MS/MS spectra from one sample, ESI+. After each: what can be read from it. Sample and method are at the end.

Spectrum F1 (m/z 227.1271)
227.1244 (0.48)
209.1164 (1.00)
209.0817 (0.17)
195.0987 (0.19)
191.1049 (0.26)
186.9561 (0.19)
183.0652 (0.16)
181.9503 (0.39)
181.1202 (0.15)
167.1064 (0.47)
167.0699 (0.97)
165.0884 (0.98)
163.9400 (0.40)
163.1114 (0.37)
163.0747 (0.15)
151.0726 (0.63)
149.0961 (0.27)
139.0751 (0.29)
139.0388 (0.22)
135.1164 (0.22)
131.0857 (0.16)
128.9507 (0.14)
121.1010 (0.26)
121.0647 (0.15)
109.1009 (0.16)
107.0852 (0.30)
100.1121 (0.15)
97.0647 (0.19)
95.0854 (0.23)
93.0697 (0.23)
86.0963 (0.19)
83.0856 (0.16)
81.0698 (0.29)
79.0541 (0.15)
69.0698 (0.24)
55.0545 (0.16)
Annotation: Precursor loses H2O to 209.1164, C2H4O2 to 167.1064, CH2O2 + H2O to 163.1114, C6H10O4 to 81.0698. Low-mass fragments fit 163.1114 C11H15O+, 149.0961 C10H13O+, 139.0388 C7H7O3+, 135.1164 C10H15+, 121.1010 C9H13+, 121.0647 C8H9O+, 109.1009 C8H13+, 107.0852 C8H11+, 97.0647 C6H9O+, 95.0854 C7H11+, 93.0697 C7H9+, 86.0963 C5H12N+, 83.0856 C6H11+, 81.0698 C6H9+, 79.0541 C6H7+, 69.0698 C5H9+, 55.0545 C4H7+. Retention 2.0 min.

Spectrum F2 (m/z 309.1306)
309.1303 (1.00) C14H22NaO6+ precursor
291.1946 (0.01)
291.0509 (0.02)
286.0860 (0.03)
267.0529 (0.02)
265.1070 (0.02)
263.0382 (0.03)
259.0851 (0.02)
245.0472 (0.02)
245.0264 (0.01)
241.0741 (0.02)
207.0647 (0.02) C11H11O4+
193.1222 (0.01) C12H17O2+
185.1171 (0.01) C10H17O3+
155.0333 (0.02) C7H7O4+
139.1112 (0.01) C9H15O+
139.0389 (0.01) C7H7O3+
136.0618 (0.02)
131.0851 (0.01) C10H11+
127.0388 (0.02) C6H7O3+
123.1166 (0.04) C9H15+
121.1010 (0.03) C9H13+
119.0850 (0.01) C9H11+
109.1009 (0.01) C8H13+
109.0281 (0.02) C6H5O2+
99.0803 (0.01) C6H11O+
95.0852 (0.02) C7H11+
93.0696 (0.01) C7H9+
83.0492 (0.01) C5H7O+
81.0696 (0.04) C6H9+
81.0334 (0.14) C5H5O+
79.0540 (0.02) C6H7+
69.9883 (0.01)
69.9844 (0.01)
69.0698 (0.01) C5H9+
67.0542 (0.03) C5H7+
Annotation: Ion C14H22NaO6+, likely [M+Na]+ of C14H22O6; structure open. A better scan would help confirm this. Estimated probability 0.85. Retention 1.9 min.

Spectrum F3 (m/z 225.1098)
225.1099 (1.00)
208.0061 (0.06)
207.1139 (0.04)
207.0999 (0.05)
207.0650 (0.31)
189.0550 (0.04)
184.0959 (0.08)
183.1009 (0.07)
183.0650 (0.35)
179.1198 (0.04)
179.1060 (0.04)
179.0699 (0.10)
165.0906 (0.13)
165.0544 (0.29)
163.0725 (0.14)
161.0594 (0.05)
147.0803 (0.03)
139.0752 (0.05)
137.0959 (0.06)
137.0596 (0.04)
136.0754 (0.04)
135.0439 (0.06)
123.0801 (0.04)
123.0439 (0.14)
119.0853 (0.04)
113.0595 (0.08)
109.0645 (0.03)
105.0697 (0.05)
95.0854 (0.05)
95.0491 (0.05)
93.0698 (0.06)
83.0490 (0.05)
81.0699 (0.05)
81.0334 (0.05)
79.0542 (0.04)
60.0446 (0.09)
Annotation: Best ion formula, uncertain: C10H18NaO4+. A better scan would help confirm this. Retention 2.1 min.

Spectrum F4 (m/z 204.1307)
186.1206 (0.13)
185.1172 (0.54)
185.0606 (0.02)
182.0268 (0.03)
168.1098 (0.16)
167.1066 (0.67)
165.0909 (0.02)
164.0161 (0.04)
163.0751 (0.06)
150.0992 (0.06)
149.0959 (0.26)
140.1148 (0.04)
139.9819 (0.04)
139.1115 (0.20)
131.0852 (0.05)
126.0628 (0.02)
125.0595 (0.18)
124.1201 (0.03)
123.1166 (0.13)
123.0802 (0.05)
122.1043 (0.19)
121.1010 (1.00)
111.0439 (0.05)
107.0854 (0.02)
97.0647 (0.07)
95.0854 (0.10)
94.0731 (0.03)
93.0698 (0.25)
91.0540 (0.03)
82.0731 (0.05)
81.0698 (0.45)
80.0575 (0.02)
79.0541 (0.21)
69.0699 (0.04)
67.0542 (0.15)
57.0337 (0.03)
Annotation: Ion C10H19O4+, likely [M+H]+ of C10H18O4; structure open. The selected precursor is its M+1 isotope peak. Estimated probability 0.85. Retention 1.9 min.

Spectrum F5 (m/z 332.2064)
313.2154 (0.07)
309.0751 (0.06)
309.0171 (0.07)
308.8991 (0.08)
295.2040 (0.07)
291.0672 (0.26)
291.0091 (0.25)
286.0591 (0.28)
273.0413 (0.19)
269.0099 (0.19)
268.0489 (0.25)
267.9985 (0.06)
187.0423 (0.12)
173.1292 (0.06)
150.0636 (0.07)
149.0596 (0.59) C9H9O2+
141.0547 (0.15) C7H9O3+
139.0390 (0.05) C7H7O3+
135.1168 (0.05) C10H15+
127.0389 (0.05) C6H7O3+
123.0439 (0.05) C7H7O2+
121.1010 (0.08) C9H13+
113.0596 (0.22) C6H9O2+
109.1011 (0.21) C8H13+
109.0283 (0.08) C6H5O2+
107.0855 (0.06) C8H11+
95.0856 (0.21) C7H11+
95.0491 (0.15) C6H7O+
83.0855 (0.06) C6H11+
83.0491 (0.05) C5H7O+
81.0699 (0.15) C6H9+
81.0334 (1.00) C5H5O+
79.0544 (0.07) C6H7+
71.0854 (0.07) C5H11+
69.0700 (0.06) C5H9+
57.0703 (0.06) C4H9+
Annotation: Best ion formula, uncertain: C16H30NO6+. A better scan would help confirm this. Estimated probability 0.79. Retention 2.1 min.

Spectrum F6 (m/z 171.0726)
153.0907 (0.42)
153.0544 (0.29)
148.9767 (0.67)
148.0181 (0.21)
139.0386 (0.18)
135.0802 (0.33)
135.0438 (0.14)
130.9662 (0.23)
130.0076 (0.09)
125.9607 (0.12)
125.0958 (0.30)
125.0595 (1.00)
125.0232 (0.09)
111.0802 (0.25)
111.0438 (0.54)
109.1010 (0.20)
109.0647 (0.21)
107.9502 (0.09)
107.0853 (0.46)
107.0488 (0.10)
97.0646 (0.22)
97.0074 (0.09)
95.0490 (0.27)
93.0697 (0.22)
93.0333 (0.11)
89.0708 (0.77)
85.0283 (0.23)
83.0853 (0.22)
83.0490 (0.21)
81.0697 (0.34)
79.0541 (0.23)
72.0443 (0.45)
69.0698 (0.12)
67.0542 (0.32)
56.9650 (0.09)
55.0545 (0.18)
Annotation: Low-mass fragments fit 125.0958 C8H13O+, 111.0802 C7H11O+, 109.1010 C8H13+, 109.0647 C7H9O+, 107.0853 C8H11+, 97.0646 C6H9O+, 95.0490 C6H7O+, 93.0697 C7H9+, 89.0708 C3H9N2O+, 72.0443 C3H6NO+. Retention 1.8 min.

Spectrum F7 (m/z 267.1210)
267.1202 (0.55) C12H20NaO5+ precursor
249.1848 (0.08)
249.1104 (0.11) C12H18NaO4+ (loss of H2O)
245.0959 (0.18)
244.8859 (0.10)
237.1066 (0.10)
226.1126 (0.25)
225.1096 (1.00) C10H18NaO4+ (loss of C2H2O)
222.1115 (0.08)
216.8905 (0.09)
207.1014 (0.09) C12H15O3+ (loss of H5NaO2)
205.0810 (0.30)
179.9740 (0.25)
169.0818 (0.07)
156.9581 (0.13)
139.0393 (0.17) C7H7O3+
137.0599 (0.09) C8H9O2+
136.0616 (0.24)
133.1009 (0.09) C10H13+
123.1167 (0.11) C9H15+
123.0802 (0.08) C8H11O+
119.0854 (0.08) C9H11+
114.0549 (0.26)
109.1011 (0.09) C8H13+
95.0854 (0.20) C7H11+
93.0698 (0.09) C7H9+
89.0595 (0.13) C4H9O2+
83.0852 (0.08) C6H11+
83.0490 (0.12) C5H7O+
81.0698 (0.24) C6H9+
81.0333 (0.16) C5H5O+
73.0283 (0.13) C3H5O2+
72.0807 (0.07)
69.0700 (0.11) C5H9+
67.0543 (0.10) C5H7+
57.0701 (0.10) C4H9+
Annotation: Best ion formula, uncertain: C12H20NaO5+. A better scan would help confirm this. Estimated probability 0.64. Retention 2.1 min.

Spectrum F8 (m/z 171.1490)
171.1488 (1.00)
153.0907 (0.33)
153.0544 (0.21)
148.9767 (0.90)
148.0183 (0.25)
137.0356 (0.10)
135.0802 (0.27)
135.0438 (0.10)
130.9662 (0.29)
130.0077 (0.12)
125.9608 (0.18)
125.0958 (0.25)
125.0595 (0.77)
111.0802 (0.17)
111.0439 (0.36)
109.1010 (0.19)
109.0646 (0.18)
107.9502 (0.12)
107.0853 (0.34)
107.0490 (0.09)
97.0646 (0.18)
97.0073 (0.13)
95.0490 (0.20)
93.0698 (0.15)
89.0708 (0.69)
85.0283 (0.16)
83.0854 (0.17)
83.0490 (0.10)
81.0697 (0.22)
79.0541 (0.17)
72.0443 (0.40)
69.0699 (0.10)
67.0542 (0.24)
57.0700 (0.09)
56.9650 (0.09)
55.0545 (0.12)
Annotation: Best ion formula, uncertain: C9H19N2O+. Retention 1.9 min.

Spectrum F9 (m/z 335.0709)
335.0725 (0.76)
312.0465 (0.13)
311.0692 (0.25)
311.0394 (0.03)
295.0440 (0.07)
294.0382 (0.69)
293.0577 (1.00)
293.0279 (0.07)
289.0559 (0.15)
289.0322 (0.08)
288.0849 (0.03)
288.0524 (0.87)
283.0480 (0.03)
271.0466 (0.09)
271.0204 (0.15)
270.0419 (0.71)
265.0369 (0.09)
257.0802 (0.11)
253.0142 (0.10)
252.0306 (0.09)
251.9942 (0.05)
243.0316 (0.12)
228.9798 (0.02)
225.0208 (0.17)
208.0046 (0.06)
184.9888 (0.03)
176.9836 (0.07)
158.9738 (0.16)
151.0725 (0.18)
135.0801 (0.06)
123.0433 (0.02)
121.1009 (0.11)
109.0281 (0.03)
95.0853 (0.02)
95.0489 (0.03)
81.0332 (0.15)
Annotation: Low-mass fragments fit 135.0801 C9H11O+, 121.1009 C9H13+, 81.0332 C5H5O+. Retention 2.0 min.

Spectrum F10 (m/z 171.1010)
171.1001 (0.60) C9H15O3+ precursor
153.0907 (0.43) C9H13O2+ (loss of H2O)
153.0544 (0.28)
148.9768 (0.97)
148.0182 (0.33)
139.0388 (0.10)
135.0802 (0.36) C9H11O+ (loss of 2 H2O)
135.0438 (0.14)
130.9662 (0.30)
130.0077 (0.12)
125.9608 (0.21)
125.0959 (0.33) C8H13O+ (loss of CH2O2)
125.0596 (1.00) C7H9O2+ (loss of C2H6O)
117.0695 (0.10) C9H9+ (loss of 3 H2O)
111.0802 (0.22) C7H11O+ (loss of C2H4O2)
111.0439 (0.47) C6H7O2+ (loss of C3H8O)
109.1010 (0.26) C8H13+ (loss of CH2O3)
109.0647 (0.25) C7H9O+ (loss of C2H6O2)
107.9502 (0.12)
107.0854 (0.46) C8H11+ (loss of CH2O2 + H2O)
97.0647 (0.25) C6H9O+ (loss of C3H6O2)
97.0074 (0.15)
95.0490 (0.26) C6H7O+ (loss of C3H8O2)
93.0697 (0.22) C7H9+ (loss of C2H6O3)
89.0708 (0.87)
85.0283 (0.20) C4H5O2+ (loss of C5H10O)
83.0854 (0.23) C6H11+ (loss of C3H4O3)
83.0490 (0.18) C5H7O+ (loss of C4H8O2)
81.0698 (0.30) C6H9+ (loss of C3H6O3)
79.0541 (0.23) C6H7+ (loss of C3H8O3)
72.0443 (0.44)
69.0698 (0.14) C5H9+
67.0543 (0.33) C5H7+
57.0700 (0.11) C4H9+
56.9649 (0.11)
55.0545 (0.15) C4H7+
Annotation: Ion C9H15O3+, likely [M+H]+ of C9H14O3; structure open. Estimated probability 0.84. Retention 1.9 min.

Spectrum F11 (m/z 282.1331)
282.1339 (0.15) C14H20NO5+ precursor
263.2368 (0.33)
246.2302 (0.13)
245.2262 (0.40)
237.0754 (0.73) C12H13O5+ (loss of C2H7N)
219.0650 (0.40) C12H11O4+ (loss of C2H9NO)
175.1480 (0.15) C13H19+
163.1478 (0.15) C12H19+
161.1323 (0.21) C12H17+
149.1324 (0.27) C11H17+
147.1166 (0.22) C11H15+
139.0389 (0.23) C7H7O3+
135.1167 (0.32) C10H15+
133.1010 (0.27) C10H13+
125.0959 (0.17) C8H13O+
123.1166 (0.37) C9H15+
121.1010 (0.33) C9H13+
119.0854 (0.20) C9H11+
111.1167 (0.40) C8H15+
109.1011 (0.39) C8H13+
107.0854 (0.24) C8H11+
105.0700 (0.14) C8H9+
97.1011 (0.86) C7H13+
97.0646 (0.18) C6H9O+
95.0854 (0.67) C7H11+
93.0698 (0.26) C7H9+
91.0539 (0.14) C7H7+
85.1011 (0.17) C6H13+
83.0854 (0.90) C6H11+
81.0698 (0.62) C6H9+
81.0334 (0.16) C5H5O+
71.0855 (0.31) C5H11+
69.0699 (1.00) C5H9+
67.0543 (0.28) C5H7+
57.0701 (0.51) C4H9+
55.0545 (0.34) C4H7+
Annotation: Ion C14H20NO5+, likely [M+NH4]+ of C14H16O5; structure open. Estimated probability 0.81. Retention 2.0 min.
Structure candidates for C14H16O5 [M+NH4]+, most likely first: ethyl 4,6-dimethoxy-3-methyl-1-benzofuran-2-carboxylate, CCOC(=O)c1oc2cc(OC)cc(OC)c2c1C, p=0.12; CCOC(=O)c1c(C)oc2cc(OCC)c(O)cc12, p=0.08; ethyl 5,6-dimethoxy-2-methyl-1-benzofuran-3-carboxylate, CCOC(=O)c1c(C)oc2cc(OC)c(OC)cc12, p=0.08; not listed, p=0.72

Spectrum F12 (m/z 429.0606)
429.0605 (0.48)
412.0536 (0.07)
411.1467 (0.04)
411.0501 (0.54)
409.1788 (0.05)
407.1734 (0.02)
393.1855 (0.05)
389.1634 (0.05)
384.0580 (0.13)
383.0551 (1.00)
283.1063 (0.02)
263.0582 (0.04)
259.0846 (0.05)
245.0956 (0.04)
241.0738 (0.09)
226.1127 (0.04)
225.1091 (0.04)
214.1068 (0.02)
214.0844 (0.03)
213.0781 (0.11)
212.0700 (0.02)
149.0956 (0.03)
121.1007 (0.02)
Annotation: Precursor loses H2O to 411.0501, CH2O2 to 383.0551. Retention 1.9 min.

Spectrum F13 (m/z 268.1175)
268.1175 (0.53) C13H18NO5+ precursor
245.0957 (0.69)
245.0467 (0.18)
244.8856 (0.19)
233.0802 (0.12) C13H13O4+ (loss of H2O + NH3)
226.1127 (0.43)
225.1102 (0.11)
223.0965 (0.10) C12H15O4+ (loss of CH3NO)
222.1120 (0.80) C12H16NO3+ (loss of CH2O2)
216.8909 (0.11)
208.0964 (0.37) C11H14NO3+ (loss of C2H4O2)
207.1016 (0.10) C12H15O3+ (loss of CH3NO2)
205.0817 (0.26)
179.9741 (0.10)
162.0912 (0.14) C10H12NO+
151.0754 (0.10) C9H11O2+
139.0386 (0.16) C7H7O3+
137.0597 (0.13) C8H9O2+
136.0618 (0.59)
123.1167 (0.25) C9H15+
121.1009 (0.13) C9H13+
119.0490 (0.59) C8H7O+
114.0549 (0.39) C5H8NO2+
109.1010 (0.14) C8H13+
107.0855 (0.10) C8H11+
95.0854 (0.29) C7H11+
93.0696 (0.15) C7H9+
90.0549 (1.00) C3H8NO2+
81.0698 (0.31) C6H9+
81.0334 (0.15) C5H5O+
79.0543 (0.11) C6H7+
71.0855 (0.13) C5H11+
69.0697 (0.17) C5H9+
67.0544 (0.12) C5H7+
57.0701 (0.15) C4H9+
55.0546 (0.10) C4H7+
Annotation: Ion C13H18NO5+, likely [M+H]+ of C13H17NO5; structure open. Class: Carboxylic acids and derivatives. Estimated probability 0.84. Retention 2.0 min.

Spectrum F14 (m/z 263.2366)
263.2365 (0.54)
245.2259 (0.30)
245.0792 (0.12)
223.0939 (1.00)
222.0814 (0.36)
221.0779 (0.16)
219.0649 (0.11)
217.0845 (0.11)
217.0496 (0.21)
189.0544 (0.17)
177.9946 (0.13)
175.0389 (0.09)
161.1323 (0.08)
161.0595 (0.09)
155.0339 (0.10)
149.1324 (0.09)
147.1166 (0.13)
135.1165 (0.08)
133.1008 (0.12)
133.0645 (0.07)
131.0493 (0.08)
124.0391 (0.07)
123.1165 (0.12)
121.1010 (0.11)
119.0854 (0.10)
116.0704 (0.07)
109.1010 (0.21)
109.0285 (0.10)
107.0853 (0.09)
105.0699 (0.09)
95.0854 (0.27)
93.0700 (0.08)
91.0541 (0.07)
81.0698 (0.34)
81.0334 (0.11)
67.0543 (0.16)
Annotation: Ion formula C18H31O+; adduct and structure open. Retention 2.1 min.

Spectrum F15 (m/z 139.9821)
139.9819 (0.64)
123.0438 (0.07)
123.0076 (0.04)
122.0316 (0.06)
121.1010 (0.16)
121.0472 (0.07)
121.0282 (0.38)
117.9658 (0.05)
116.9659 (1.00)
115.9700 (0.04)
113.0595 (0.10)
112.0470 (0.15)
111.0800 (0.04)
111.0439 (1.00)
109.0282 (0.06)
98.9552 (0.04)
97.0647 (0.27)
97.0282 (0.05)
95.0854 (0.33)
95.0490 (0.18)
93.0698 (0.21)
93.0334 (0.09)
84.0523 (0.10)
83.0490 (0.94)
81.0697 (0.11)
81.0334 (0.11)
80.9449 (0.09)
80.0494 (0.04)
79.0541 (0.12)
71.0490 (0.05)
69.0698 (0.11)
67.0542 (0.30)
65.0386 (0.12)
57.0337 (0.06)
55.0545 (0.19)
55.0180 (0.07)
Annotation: No confident match or formula. Retention 1.9 min.

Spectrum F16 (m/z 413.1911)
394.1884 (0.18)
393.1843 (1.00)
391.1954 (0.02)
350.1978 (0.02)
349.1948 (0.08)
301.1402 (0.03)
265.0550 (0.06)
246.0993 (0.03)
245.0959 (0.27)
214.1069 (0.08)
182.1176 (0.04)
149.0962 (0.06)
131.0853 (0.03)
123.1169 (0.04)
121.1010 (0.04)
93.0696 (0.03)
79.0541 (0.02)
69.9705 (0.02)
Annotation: Precursor loses HF to 393.1843. Low-mass fragments fit 149.0962 C10H13O+. Retention 1.8 min.

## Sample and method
Organism or sample type: Alternaria
Instrument: Q Exactive
Material: fungal culture extract
Method: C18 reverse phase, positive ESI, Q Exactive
Time: 3 weeks
Extract: ethyl acetate
Project: Chemical and Genetic Fungal Diversity
Keywords: LCMS, ALTERNARIA
Accession: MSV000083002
